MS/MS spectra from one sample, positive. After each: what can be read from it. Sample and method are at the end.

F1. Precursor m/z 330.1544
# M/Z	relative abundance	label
58.0658	4.5
92.0234	5.4
98.9845	15.1
195.1015	100.0	C11H15O3+
237.1122	22.0	C13H17O4+
297.1226	8.8
ID: C15H24NO7+; most likely C15H20O7 as [M+NH4]+. No structure assigned. (p = 0.89). tR 2.4 min.

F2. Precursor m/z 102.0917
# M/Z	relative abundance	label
53.0030	31.9
58.0658	33.7	C3H8N+
59.0499	100.0	C3H7O+
60.0451	39.6	C2H6NO+
60.0532	11.3
61.0291	68.7
72.0812	11.3	C4H10N+
74.0970	76.6	C4H12N+
84.0894	8.7
102.0917	20.2	C5H12NO+ precursor
ID: Best ion formula, uncertain: C5H12NO+. (p = 0.90). tR 2.4 min.

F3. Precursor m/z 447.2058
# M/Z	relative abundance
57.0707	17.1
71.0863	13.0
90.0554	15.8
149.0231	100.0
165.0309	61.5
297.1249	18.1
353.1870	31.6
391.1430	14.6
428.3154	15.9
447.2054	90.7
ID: Small ions: 90.0554 C3H8NO2+. Formula: undetermined. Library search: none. tR 2.4 min.

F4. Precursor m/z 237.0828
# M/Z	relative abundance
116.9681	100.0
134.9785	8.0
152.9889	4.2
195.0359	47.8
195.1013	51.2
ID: Probably not a sample metabolite as such: calcium adduct ion, CaC8H21O3S+. (p = 0.73). tR 2.4 min.

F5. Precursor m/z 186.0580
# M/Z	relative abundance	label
84.9602	6.4
88.0220	1.6	C3H6NS+
93.0576	3.8	C6H7N+•
102.9705	0.7
106.0654	16.6	C7H8N+
126.0912	0.7	C7H12NO+
130.1591	1.9
168.0473	4.5	C8H10NOS+
186.0579	100.0	C8H12NO2S+ precursor
ID: Best ion formula, uncertain: C8H12NO2S+. (p = 0.62). tR 2.4 min.

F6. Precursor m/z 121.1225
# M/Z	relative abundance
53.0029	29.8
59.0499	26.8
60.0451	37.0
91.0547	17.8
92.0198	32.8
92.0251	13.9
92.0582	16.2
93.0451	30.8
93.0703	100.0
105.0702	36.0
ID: Formula: undetermined. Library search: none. tR 2.4 min.

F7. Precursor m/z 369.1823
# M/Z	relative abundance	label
55.0551	6.6	C4H7+
57.0707	6.5	C4H9+
83.0497	100.0	C5H7O+
85.0289	7.0	C4H5O2+
175.0153	13.0
227.0462	6.0	C12H7N2O3+
257.0569	12.8	C13H9N2O4+
313.1195	84.3	C17H17N2O4+
314.1225	5.0
369.1822	17.3	C21H25N2O4+ precursor
ID: Best ion formula, uncertain: C21H25N2O4+. (p = 0.73). tR 2.4 min.

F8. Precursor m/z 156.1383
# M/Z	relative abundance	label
58.0659	100.0	C3H8N+
70.0656	4.3	C4H8N+
96.0811	7.1	C6H10N+
98.0968	83.8	C6H12N+
156.1382	60.7	C9H18NO+ precursor
ID: Tentatively Triacetonamine, CC1(C)CC(=O)CC(C)(C)N1 (C9H17NO, [M+H]+). (p = 0.66). tR 2.4 min.
Possible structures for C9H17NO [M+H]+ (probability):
Triacetonamine, CC1(C)CC(=O)CC(C)(C)N1: 0.66
other: 0.34

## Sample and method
Source: Homo sapiens
MS platform: Q-Exactive MS
Study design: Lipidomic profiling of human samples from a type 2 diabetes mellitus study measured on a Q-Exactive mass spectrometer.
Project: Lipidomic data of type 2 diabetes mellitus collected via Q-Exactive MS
Keywords: metabolomics
